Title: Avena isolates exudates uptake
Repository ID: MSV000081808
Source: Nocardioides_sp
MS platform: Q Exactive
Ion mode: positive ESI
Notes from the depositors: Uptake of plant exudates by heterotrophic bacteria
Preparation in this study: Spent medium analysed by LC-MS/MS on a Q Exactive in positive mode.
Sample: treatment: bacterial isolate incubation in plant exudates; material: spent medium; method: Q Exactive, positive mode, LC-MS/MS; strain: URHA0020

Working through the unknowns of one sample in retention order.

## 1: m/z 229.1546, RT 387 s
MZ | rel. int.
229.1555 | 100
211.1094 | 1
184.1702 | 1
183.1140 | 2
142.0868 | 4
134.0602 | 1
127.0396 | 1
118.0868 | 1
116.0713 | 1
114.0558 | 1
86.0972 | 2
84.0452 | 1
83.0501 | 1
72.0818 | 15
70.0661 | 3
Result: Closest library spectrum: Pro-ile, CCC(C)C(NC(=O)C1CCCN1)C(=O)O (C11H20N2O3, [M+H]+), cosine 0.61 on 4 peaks; too weak to name it. No formula scored well. Fragments with one fitting formula: 142.0868 C7H12NO2+, 116.0713 C5H10NO2+, 86.0972 C5H12N+, 83.0501 C5H7O+, 72.0818 C4H10N+, 70.0661 C4H8N+.

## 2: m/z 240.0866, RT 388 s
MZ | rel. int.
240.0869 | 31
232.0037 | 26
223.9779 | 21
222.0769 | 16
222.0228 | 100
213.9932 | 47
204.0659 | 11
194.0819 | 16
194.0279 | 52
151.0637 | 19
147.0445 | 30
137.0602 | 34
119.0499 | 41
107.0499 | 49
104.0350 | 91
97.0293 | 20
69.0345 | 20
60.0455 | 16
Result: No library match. No formula scored well. Fragments with one fitting formula: 107.0499 C7H7O+, 104.0350 C3H6NO3+, 97.0293 C5H5O2+, 69.0345 C4H5O+.

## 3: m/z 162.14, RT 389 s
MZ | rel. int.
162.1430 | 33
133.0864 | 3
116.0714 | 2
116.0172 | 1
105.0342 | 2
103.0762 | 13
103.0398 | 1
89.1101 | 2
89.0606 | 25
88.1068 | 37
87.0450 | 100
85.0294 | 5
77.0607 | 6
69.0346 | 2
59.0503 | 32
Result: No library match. No formula scored well.
